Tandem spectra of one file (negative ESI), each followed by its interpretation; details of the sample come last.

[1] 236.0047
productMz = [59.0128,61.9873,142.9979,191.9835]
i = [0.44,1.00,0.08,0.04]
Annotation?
Tentative formulas, best first: C6H6NO9- (score 0.60, explains 81%); C7H10NO4S2- (score 0.40, explains 81%). If C6H6NO9-: peaks explained: 142.9979 C5H3O5-, 59.0128 C2H3O2-. tR 7.9 min. Energy setting: 30.

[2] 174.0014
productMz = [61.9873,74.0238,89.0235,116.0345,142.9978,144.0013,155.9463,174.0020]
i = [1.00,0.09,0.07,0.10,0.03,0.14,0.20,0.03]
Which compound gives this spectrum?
Likely inorganic or metal-containing ion. tR 7.9 min. Energy setting: 30.

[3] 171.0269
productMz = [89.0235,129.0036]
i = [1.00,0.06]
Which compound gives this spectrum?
Ion C5H8NaO5-, likely [M-H+HCOONa]- of C4H8O3; structure open. This ion alone may not settle the call. tR 7.9 min. Energy setting: 30.
Annotated peaks: 89.0235 = C3H5O3- (C2H3NaO2 lost)

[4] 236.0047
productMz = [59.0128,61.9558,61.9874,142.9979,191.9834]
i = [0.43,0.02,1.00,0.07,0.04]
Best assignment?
Tentative formulas, best first: C6H6NO9- (score 0.66, explains 77%); C7H10NO4S2- (score 0.34, explains 82%). If C6H6NO9-: assigned ions: 142.9979 C5H3O5-, 59.0128 C2H3O2-. tR 7.9 min. Energy setting: 30.

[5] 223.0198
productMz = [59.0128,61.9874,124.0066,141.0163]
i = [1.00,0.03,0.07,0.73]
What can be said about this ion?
Reads as salt cluster ion (C6H9O6Na2-). tR 7.9 min. Energy setting: 30.

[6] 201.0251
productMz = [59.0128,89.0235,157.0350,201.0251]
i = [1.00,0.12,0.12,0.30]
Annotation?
Precursor loses CO2 to 157.0350. Tentative formulas, best first: C5H5N4O5- (score 0.20, explains 95%). tR 7.9 min. Energy setting: 30.

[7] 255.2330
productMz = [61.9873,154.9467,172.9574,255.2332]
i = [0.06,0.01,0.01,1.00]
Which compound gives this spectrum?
Ion formula C16H31O2-; adduct and structure open. Possibly formed in the source. tR 7.9 min. Energy setting: 30.

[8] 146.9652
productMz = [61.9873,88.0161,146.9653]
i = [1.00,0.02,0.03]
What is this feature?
Likely inorganic or metal-containing ion. tR 7.9 min. Energy setting: 30.

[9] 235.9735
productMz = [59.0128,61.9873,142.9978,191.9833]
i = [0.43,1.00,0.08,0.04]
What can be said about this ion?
Reads as salt cluster ion (C4H8NO6PK-). The spectrum may be mixed. tR 7.9 min. Energy setting: 30.

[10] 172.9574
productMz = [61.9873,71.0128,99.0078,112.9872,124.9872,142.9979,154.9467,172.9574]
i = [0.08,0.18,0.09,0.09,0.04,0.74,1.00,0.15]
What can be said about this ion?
Likely inorganic or metal-containing ion. The spectrum may be mixed. tR 7.9 min. Energy setting: 30.

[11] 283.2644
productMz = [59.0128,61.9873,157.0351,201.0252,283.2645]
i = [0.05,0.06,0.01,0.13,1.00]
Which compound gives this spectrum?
Ion formula C18H35O2-; adduct and structure open. tR 7.9 min. Energy setting: 30.

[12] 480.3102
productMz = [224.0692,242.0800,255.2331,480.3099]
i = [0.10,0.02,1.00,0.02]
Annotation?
Ion C23H47NO7P-, likely [M-H]- of C23H48NO7P; structure open. Class: Glycerophospholipids. tR 7.9 min. Energy setting: 30.
Chance of each structure for C23H48NO7P [M-H]-: CCCCCCCCCCCCCCCC(=O)OCC(O)COP(=O)(O)OCCN(C)C: 0.30 | none of these: 0.70
Annotated peaks: 480.3099 = precursor | 255.2331 = C16H31O2-

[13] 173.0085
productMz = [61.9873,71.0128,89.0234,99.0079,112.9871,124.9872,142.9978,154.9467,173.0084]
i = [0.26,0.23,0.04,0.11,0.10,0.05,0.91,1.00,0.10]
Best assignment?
Ion formula C6H5O6-; adduct and structure open. Class: Lactones. tR 7.9 min. Energy setting: 30.
Annotated peaks: 173.0084 = precursor | 142.9978 = C5H3O5- (CH2O lost) | 112.9871 = C4HO4- (C2H4O2 lost) | 99.0079 = C4H3O3- (C2H2O3 lost) | 71.0128 = C3H3O2-

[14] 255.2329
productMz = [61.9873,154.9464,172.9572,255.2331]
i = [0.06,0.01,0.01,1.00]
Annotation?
Ion formula C16H31O2-; adduct and structure open. Possibly formed in the source. tR 7.9 min. Energy setting: 30.

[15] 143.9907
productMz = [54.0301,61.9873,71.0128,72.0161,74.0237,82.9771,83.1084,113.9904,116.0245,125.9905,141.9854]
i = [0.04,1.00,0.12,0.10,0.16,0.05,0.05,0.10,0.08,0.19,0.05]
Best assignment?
No annotation. tR 7.9 min. Energy setting: 30.

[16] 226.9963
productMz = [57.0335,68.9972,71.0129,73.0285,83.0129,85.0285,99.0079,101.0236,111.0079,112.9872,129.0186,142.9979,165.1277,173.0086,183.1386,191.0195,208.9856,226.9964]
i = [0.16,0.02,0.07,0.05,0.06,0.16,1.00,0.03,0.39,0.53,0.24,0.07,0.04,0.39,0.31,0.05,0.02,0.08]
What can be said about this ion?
Ion C6H8ClO7-, likely [M-H]- of C6H9ClO7; structure open. tR 7.9 min. Energy setting: 30.
Chance of each structure: O=C1OC(C(O)CO)C2(O)OC12O as [M+Cl]-: 0.08 | 5-[(1S)-1,2-dihydroxyethyl]-4-hydroperoxyoxolane-2,3-dione, O=C1OC(C(O)CO)C(OO)C1=O as [M+Cl]-: 0.07 | 5-[(1S)-1,2-dihydroxyethyl]-3,3-dihydroxyoxolane-2,4-dione, O=C1OC(C(O)CO)C(=O)C1(O)O as [M+Cl]-: 0.06 | O=C(O)C(O)C(O)C(Cl)C(O)C(=O)O as [M-H]- (in silico): 0.04 | none of these: 0.75
Annotated peaks: 226.9964 = precursor | 191.0195 = C6H7O7- (HCl lost) | 173.0086 = C6H5O6- (H3ClO lost) | 142.9979 = C5H3O5- (CH5ClO2 lost) | 129.0186 = C5H5O4- (CH3ClO3 lost) | 112.9872 = C4HO4- | 111.0079 = C5H3O3- | 99.0079 = C4H3O3- | 85.0285 = C4H5O2- | 83.0129 = C4H3O2- | 73.0285 = C3H5O2- | 71.0129 = C3H3O2- | 57.0335 = C3H5O-

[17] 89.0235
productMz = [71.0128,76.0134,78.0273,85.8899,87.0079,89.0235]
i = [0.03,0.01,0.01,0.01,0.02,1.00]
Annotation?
Precursor loses H2O to 71.0128. tR 7.9 min. Energy setting: 30.

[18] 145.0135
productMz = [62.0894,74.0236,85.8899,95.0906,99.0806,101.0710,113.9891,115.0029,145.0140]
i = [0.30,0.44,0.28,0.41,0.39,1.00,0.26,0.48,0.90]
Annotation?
Ion formula C5H5O5-; adduct and structure open. A better scan would help confirm this. The spectrum may be mixed. tR 7.9 min. Energy setting: 30.

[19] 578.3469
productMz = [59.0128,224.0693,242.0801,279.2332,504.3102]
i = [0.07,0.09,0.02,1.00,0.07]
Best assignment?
A weak lead: LPC 18:2, C26H50NO7P, [M+CH3COO]-. tR 7.9 min. Energy setting: 30.
Annotated peaks: 279.2332 = C18H31O2- | 59.0128 = C2H3O2-

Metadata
Source: Mus musculus
Mass spectrometer: Thermo Q Exactive HF-X Orbitrap
Preparation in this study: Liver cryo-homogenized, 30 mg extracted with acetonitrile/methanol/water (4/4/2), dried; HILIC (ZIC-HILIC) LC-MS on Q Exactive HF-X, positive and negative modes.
This injection: genotype: hepatic Pptc7 knockout; treatment: fasting 18 h; method: HILIC negative mode; material: Liver; extract: acetonitrile/methanol/water 4/4/2
Title: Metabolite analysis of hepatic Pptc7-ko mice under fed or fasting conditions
